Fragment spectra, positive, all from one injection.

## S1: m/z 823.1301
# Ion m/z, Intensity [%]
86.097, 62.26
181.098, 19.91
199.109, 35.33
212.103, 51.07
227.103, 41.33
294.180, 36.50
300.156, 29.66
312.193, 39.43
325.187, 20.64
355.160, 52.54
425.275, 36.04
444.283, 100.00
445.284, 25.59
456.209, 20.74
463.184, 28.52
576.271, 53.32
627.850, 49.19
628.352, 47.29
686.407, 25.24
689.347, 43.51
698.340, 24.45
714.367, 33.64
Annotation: By mass alone: 86.097 C5H12N+. Possible markers: 86.097 (leucine or isoleucine immonium). It comes off at 5.0 min.

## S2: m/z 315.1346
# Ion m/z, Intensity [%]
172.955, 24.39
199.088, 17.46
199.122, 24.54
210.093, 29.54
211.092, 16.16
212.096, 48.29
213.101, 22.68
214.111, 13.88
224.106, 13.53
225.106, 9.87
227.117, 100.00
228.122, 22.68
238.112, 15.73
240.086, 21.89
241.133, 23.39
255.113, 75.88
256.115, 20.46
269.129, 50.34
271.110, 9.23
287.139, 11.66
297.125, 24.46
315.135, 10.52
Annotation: Precursor loses H2O to 297.125, CH2O2 to 269.129, C2H4O2 to 255.113, C2H2O3 to 241.133. It comes off at 5.0 min.

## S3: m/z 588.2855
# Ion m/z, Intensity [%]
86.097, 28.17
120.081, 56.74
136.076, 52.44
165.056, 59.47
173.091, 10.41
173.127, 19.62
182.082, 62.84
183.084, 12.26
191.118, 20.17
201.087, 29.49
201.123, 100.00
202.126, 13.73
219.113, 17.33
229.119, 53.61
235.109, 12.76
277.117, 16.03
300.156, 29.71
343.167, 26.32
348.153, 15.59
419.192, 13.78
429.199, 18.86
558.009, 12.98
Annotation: By mass alone: 136.076 C8H10NO+, 120.081 C8H10N+, 86.097 C5H12N+. Possible markers: 136.076 (tyrosine immonium), 120.081 (phenylalanine immonium), 86.097 (leucine or isoleucine immonium). It comes off at 5.0 min.

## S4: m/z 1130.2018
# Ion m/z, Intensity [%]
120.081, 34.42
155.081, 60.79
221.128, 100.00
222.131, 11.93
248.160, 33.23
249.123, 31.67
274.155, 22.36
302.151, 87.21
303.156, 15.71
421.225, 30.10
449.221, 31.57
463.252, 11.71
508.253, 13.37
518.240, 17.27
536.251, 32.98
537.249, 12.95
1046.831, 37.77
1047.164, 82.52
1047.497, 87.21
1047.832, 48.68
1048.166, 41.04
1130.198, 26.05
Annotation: By mass alone: 155.081 C7H11N2O2+, 120.081 C8H10N+. Possible markers: 120.081 (phenylalanine immonium). It comes off at 5.0 min.

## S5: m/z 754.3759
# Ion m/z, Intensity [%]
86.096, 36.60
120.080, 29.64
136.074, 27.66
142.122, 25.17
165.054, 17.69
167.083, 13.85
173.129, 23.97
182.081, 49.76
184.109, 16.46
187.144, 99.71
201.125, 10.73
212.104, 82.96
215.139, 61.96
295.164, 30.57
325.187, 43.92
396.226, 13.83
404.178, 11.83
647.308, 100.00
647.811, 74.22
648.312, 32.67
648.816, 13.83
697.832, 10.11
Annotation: By mass alone: 173.129 C8H17N2O2+, 86.096 C5H12N+. Possible markers: 86.096 (leucine or isoleucine immonium). It comes off at 5.2 min.

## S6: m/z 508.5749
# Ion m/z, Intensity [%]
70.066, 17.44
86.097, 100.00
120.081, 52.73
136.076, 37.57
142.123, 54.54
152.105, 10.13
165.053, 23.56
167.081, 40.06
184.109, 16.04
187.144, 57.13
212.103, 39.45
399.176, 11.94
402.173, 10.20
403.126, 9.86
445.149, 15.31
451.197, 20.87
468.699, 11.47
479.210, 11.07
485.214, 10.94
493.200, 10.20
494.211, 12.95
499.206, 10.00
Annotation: By mass alone: 167.081 C8H11N2O2+, 142.123 C8H16NO+, 136.076 C8H10NO+, 120.081 C8H10N+, 86.097 C5H12N+. Possible markers: 136.076 (tyrosine immonium), 120.081 (phenylalanine immonium), 86.097 (leucine or isoleucine immonium). It comes off at 5.2 min.

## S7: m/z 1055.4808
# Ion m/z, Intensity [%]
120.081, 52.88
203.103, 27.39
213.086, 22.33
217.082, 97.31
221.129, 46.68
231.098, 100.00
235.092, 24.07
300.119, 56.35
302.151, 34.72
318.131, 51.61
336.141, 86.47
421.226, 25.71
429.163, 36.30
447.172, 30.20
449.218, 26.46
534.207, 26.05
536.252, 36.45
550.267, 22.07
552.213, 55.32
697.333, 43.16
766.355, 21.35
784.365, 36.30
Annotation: By mass alone: 120.081 C8H10N+. Possible markers: 120.081 (phenylalanine immonium). It comes off at 5.2 min.

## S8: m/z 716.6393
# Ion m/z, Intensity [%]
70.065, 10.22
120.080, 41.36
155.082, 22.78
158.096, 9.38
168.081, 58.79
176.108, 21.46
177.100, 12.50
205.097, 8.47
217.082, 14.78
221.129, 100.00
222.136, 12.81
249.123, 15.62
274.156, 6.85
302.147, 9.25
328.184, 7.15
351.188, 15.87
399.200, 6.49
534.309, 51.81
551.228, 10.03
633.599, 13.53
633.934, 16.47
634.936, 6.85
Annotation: By mass alone: 158.096 C11H12N+, 155.082 C7H11N2O2+, 70.065 C4H8N+. It comes off at 5.2 min.

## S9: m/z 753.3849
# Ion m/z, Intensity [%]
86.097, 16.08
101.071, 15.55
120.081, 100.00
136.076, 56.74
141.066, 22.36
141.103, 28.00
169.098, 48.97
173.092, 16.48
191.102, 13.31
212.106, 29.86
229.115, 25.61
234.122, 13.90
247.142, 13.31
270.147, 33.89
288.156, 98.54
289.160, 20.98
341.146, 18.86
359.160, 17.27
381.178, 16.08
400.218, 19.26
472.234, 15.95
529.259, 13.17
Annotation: By mass alone: 173.092 C7H13N2O3+, 169.098 C8H13N2O2+, 141.066 C6H9N2O2+, 136.076 C8H10NO+, 120.081 C8H10N+, 101.071 C4H9N2O+. Possible markers: 136.076 (tyrosine immonium), 120.081 (phenylalanine immonium). It comes off at 5.6 min.

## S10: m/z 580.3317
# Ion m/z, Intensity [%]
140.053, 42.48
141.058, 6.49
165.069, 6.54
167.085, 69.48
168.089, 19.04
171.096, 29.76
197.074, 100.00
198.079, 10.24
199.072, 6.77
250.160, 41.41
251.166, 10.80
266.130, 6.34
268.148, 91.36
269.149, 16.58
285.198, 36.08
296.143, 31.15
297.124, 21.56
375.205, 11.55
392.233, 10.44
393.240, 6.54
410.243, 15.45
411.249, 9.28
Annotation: [M+H]+ of C32H45N5O3S; a weak lead is CC(C)c1nc(CN(C)C(=O)NC(C(=O)NC(Cc2ccccc2)CC(O)C(N)Cc2ccccc2)C(C)C)cs1 or something close to it. Confidence 0.52. It comes off at 5.7 min.
Annotated peaks: 140.053 C7H10NS+; 171.096 C8H15N2S+; 197.074 C9H13N2OS+; 266.130 C16H16N3O+; 268.148 C13H22N3OS+; 297.124 C17H17N2O3+; 375.205 C22H25N5O+•; 392.233 C24H30N3O2+; 410.243 C24H32N3O3+
Structure candidates for C32H45N5O3S [M+H]+, most likely first: CC(C)c1nc(CN(C)C(=O)NC(C(=O)NC(Cc2ccccc2)CC(O)C(N)Cc2ccccc2)C(C)C)cs1 (0.45); other (0.55)

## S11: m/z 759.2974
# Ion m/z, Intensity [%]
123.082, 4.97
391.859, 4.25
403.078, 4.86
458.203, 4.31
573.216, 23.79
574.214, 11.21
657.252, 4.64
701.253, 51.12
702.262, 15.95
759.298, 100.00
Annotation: Ion formula probably C37H48N6NaO6S2+. It comes off at 5.9 min.

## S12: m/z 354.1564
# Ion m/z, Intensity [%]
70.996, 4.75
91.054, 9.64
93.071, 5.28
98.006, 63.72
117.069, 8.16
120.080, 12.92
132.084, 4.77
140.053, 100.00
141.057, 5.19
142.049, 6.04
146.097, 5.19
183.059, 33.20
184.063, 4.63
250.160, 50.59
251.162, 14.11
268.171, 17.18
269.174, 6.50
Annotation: By mass alone: 146.097 C10H12N+, 91.054 C7H7+. It comes off at 6.2 min.

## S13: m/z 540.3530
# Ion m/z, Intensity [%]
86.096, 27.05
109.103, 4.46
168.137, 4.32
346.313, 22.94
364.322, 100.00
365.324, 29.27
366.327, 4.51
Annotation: Precursor loses C6H8O6 to 364.322. By mass alone: 86.096 C5H12N+. Possible markers: 86.096 (leucine or isoleucine immonium). It comes off at 6.5 min.

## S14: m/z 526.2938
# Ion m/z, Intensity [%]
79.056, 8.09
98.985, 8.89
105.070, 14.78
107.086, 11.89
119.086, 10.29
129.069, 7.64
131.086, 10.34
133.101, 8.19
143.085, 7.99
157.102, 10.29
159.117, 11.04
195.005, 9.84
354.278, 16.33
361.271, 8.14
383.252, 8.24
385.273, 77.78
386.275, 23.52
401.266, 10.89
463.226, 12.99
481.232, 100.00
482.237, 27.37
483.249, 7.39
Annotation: Ion formula probably C27H45NO7P+. It comes off at 6.8 min.

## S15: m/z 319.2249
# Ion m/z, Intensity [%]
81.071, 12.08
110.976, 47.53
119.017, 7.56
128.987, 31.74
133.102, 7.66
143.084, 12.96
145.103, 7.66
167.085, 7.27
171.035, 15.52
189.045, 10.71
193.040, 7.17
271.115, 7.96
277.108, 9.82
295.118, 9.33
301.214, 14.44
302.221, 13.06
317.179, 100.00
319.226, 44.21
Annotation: Precursor loses H2O to 301.214. It comes off at 7.1 min.

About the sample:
Species: Homo sapiens
Mass spectrometer: maXis
Run details: mdd onset: After HIV; clinical group: HIV+, Lifetime MDD; material: blood plasma
Title: HNRC Plasma Samples - HIV+ and Control Patients - U19
